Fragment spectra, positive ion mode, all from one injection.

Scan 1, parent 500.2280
> 20 % | 222.0760 [C11H12NO4+],396.1440 [C22H22NO6+],414.1545 [C22H24NO7+],432.1653 [C22H26NO8+]
5–20 % | 201.1485 [C11H21O3+],220.0604 [C11H10NO4+],415.1581
≤ 5 % | 371.1125 [C20H19O7+],397.1476,433.1687
Likely formula C27H33NO8 ([M+H]+, ion C27H34NO8+). Estimated probability 0.72. Retention time: 31.7 min.

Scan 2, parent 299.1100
> 20 % | 299.1099 [precursor]
5–20 % | 211.0576 [C8H12NaO5+]
≤ 5 % | 97.1017 [C7H13+],193.1011,225.0734 [C9H14NaO5+],225.1272,239.1428,267.1381,271.0789 [C10H16NaO7+],281.1898
Tentatively Triethyl citrate, CCOC(=O)CC(O)(CC(=O)OCC)C(=O)OCC or a related isomer (C12H20O7, [M+Na]+). Another ion of the same compound would help confirm this. Estimated probability 0.58. Retention time: 31.7 min.

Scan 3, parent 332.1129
> 20 % | 222.0760 [C11H12NO4+],332.1126 [precursor]
5–20 % | 98.9846,223.1481,241.1586,257.1899,290.0659 [C14H12NO6+],295.2057,313.2161,314.1021 [C17H16NO5+]
Likely formula C17H17NO6 ([M+H]+, ion C17H18NO6+). Estimated probability 0.79. Retention time: 31.7 min.

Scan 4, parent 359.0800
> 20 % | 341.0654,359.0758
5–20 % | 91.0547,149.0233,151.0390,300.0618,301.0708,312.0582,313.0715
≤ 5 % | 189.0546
Small ions: 91.0547 C7H7+. Often a marker: 91.0547 (benzyl or tropylium); isomers are possible. Retention time: 31.8 min.

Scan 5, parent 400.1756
> 20 % | 222.0760 [C11H12NO4+],332.1126 [C17H18NO6+]
5–20 % | 314.1019 [C17H16NO5+],333.1159,338.2113,341.0654
≤ 5 % | 69.0706 [C5H9+],88.0763,199.0730,223.0796
Likely formula C22H25NO6 ([M+H]+, ion C22H26NO6+). Estimated probability 0.74. Retention time: 31.9 min.

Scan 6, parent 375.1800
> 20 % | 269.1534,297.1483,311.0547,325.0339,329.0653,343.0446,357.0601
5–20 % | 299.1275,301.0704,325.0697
Likely formula C21H26O6 ([M+H]+, ion C21H27O6+). Much of the strong signal is not assigned to this ion. Retention time: 31.9 min.

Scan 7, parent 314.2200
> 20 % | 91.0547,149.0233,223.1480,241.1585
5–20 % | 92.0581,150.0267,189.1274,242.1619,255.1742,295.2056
Small ions: 91.0547 C7H7+. Often a marker: 91.0547 (benzyl or tropylium); isomers are possible. Retention time: 32.1 min.

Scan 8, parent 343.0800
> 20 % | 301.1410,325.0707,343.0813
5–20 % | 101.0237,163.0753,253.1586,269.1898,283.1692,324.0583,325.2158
Precursor loses H2O to 325.0707. Small ions: 101.0237 C4H5O3+. Retention time: 32.1 min.

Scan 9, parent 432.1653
> 20 % | 220.0603 [C11H10NO4+],222.0760 [C11H12NO4+],396.1438 [C22H22NO6+],414.1543 [C22H24NO7+]
5–20 % | 371.1122 [C20H19O7+],432.1652 [precursor]
≤ 5 % | 342.0969 [C18H16NO6+],353.1015,397.1471,415.1578
Likely formula C22H25NO8 ([M+H]+, ion C22H26NO8+). Estimated probability 0.86. Retention time: 32.1 min.

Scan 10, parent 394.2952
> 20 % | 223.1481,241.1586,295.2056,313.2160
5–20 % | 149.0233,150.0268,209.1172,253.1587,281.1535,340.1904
Likely formula C23H36O4 ([M+NH4]+, ion C23H40NO4+). Much of the strong signal is not assigned to this ion. Retention time: 32.2 min.

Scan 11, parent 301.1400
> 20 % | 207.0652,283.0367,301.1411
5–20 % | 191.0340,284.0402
Tentative composition C16H22NaO4+. Much of the strong signal is not assigned to this ion. Retention time: 32.3 min.

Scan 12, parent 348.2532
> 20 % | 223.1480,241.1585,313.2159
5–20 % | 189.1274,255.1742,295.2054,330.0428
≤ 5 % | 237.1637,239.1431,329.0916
Likely formula C21H30O3 ([M+NH4]+, ion C21H34NO3+). Much of the strong signal is not assigned to this ion. Retention time: 32.3 min.

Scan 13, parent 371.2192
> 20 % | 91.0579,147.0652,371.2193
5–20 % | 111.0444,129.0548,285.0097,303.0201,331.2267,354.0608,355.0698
Likely formula C21H32O4 ([M+Na]+, ion C21H32NaO4+). Retention time: 32.3 min.

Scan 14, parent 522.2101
> 20 % | 435.1288 [C22H22NNaO7+•],436.1361 [C22H23NNaO7+],453.1394 [C22H24NNaO8+•],454.1460
5–20 % | 377.0869 [C19H16NNaO6+•],392.1100 [C20H19NNaO6+],418.1260 [C22H21NNaO6+]
≤ 5 % | 299.0616,301.0580
Tentative composition C27H33NNaO8+. Estimated probability 0.53. Retention time: 32.4 min.

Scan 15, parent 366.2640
> 20 % | 199.1328 [C11H19O3+],223.1480,241.1585,295.2055 [C21H27O+],313.2159 [C21H29O2+]
5–20 % | 88.0762,115.0755 [C6H11O2+],189.1272 [C13H17O+],242.1620,255.1741 [C18H23O+]
Likely formula C21H32O4 ([M+NH4]+, ion C21H36NO4+). Estimated probability 0.98. Retention time: 32.4 min.

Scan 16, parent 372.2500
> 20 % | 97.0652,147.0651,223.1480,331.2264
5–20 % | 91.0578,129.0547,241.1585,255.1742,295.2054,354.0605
Tentative composition C18H34N3O5+. The call may need more than this one scan. Retention time: 32.5 min.

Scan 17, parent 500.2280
> 20 % | 396.1438 [C22H22NO6+],414.1542 [C22H24NO7+]
5–20 % | 220.0603 [C11H10NO4+],222.0759 [C11H12NO4+],342.0968 [C18H16NO6+],415.1577,432.1650 [C22H26NO8+]
≤ 5 % | 371.1123,397.1473
Likely formula C27H33NO8 ([M+H]+, ion C27H34NO8+). Estimated probability 0.72. Retention time: 32.5 min.

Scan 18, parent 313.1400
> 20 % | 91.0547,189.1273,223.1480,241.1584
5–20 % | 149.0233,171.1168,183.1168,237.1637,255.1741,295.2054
Small ions: 171.1168 C13H15+, 91.0547 C7H7+. Often a marker: 91.0547 (benzyl or tropylium); isomers are possible. Retention time: 32.6 min.

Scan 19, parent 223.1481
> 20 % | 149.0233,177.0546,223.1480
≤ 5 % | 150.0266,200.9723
The ion is C17H19+. Another ion of the same compound would help confirm this. Much of the strong signal is not assigned to this ion. Retention time: 32.6 min.

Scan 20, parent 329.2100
> 20 % | 98.9846,174.9922,283.2054 [C20H27O+],293.1897 [C21H25O+],301.2159 [C20H29O2+],311.0548,311.2003 [C21H27O2+],329.2107 [precursor]
5–20 % | 253.1585 [C18H21O+],275.1792 [C21H23+]
The ion is C21H29O3+. Estimated probability 1.00. Retention time: 32.6 min.

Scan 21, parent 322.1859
> 20 % | 157.0495 [C7H9O4+],199.1329 [C11H19O3+],203.0913 [C9H15O5+],215.1643 [C12H23O3+]
5–20 % | 89.0603 [C4H9O2+],149.0233 [C8H5O3+],151.0966 [C6H15O4+],299.0616
≤ 5 % | 101.0602 [C5H9O2+],217.9568
Likely formula C14H24O7 ([M+NH4]+, ion C14H28NO7+). Estimated probability 0.75. Retention time: 32.6 min.

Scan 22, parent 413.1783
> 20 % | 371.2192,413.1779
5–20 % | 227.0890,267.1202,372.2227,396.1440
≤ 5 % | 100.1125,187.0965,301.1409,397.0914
Tentative composition C18H30NaO9+. Another ion of the same compound would help confirm this. Retention time: 32.7 min.

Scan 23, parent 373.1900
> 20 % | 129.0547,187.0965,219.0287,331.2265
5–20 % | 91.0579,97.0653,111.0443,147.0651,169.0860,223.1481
Possibly a dimer of the ion at 187.0965. Small ions: 129.0547 C6H9O3+, 111.0443 C6H7O2+, 97.0653 C6H9O+. Retention time: 32.8 min.

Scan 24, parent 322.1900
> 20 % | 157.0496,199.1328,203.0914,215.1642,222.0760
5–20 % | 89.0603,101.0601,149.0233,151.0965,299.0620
Small ions: 101.0601 C5H9O2+, 89.0603 C4H9O2+. Retention time: 32.9 min.

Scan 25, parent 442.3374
> 20 % | 59.0499 [C3H7O+],117.0913 [C6H13O2+],175.1329 [C9H19O3+]
5–20 % | 115.0755 [C6H11O2+],233.1748 [C12H25O4+],251.1857 [C12H27O5+],407.1847,425.1958
≤ 5 % | 57.0344 [C3H5O+],283.1327
[M+NH4]+ of C21H44O8, probably PPG (7), CC(O)COC(C)COC(C)COC(C)COC(C)COC(C)COC(C)CO. Class: Organooxygen compounds. Estimated probability 0.85. Retention time: 33.0 min.
Possible structures for C21H44O8 [M+NH4]+ (probability): 0.85 PPG (7), CC(O)COC(C)COC(C)COC(C)COC(C)COC(C)COC(C)CO; 0.03 CC(O)COCC(C)OCC(C)OCC(C)OCC(C)OCC(C)OCC(C)O; 0.12 not listed

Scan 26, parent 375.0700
> 20 % | 187.0964,297.0393 [C16H9O6+],297.1850,311.0548 [C17H11O6+],315.0498 [C16H11O7+],325.0341 [C17H9O7+],329.0654 [C17H13O7+],343.0447 [C17H11O8+],357.0603 [C18H13O8+],375.0710 [precursor]
Likely formula C18H14O9 ([M+H]+, ion C18H15O9+). This scan alone may not settle the call. Estimated probability 0.79. Retention time: 33.0 min.

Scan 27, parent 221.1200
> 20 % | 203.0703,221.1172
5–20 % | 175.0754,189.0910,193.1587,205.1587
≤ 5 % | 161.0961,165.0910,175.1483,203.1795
Tentative composition C13H17O3+. Retention time: 33.0 min.

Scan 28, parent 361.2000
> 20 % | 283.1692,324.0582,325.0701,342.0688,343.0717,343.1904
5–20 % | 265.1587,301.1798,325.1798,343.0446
The ion is C21H29O5+. This scan alone may not settle the call. Much of the strong signal is not assigned to this ion. Retention time: 33.0 min.

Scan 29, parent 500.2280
> 20 % | 396.1440 [C22H22NO6+],414.1544 [C22H24NO7+]
5–20 % | 220.0604 [C11H10NO4+],222.0760 [C11H12NO4+],415.1578,432.1653 [C22H26NO8+]
≤ 5 % | 397.1473
Likely formula C27H33NO8 ([M+H]+, ion C27H34NO8+). Estimated probability 0.72. Retention time: 33.1 min.

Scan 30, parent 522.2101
> 20 % | 436.1365 [C22H23NNaO7+],453.1392 [C22H24NNaO8+•],454.1456
5–20 % | 377.0869,435.1289 [C22H22NNaO7+•],437.1402,462.1998,485.3259
≤ 5 % | 522.2120 [precursor]
Tentative composition C27H33NNaO8+. Estimated probability 0.53. Retention time: 33.2 min.

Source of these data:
Organism: Aspergillus nidulans
Instrument: Q Exactive
Study design: Aspergillus nidulans wild type is compared with a strain in which the histone deacetylase RpdA is knocked down, to see how HDAC loss changes the secondary metabolome. Three biological replicates of each strain were extracted with organic solvent.
Preparation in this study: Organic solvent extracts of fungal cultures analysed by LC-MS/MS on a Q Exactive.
Sample metadata: strain: FGSC A4; extract: organic solvent extract; genotype: wild type
Data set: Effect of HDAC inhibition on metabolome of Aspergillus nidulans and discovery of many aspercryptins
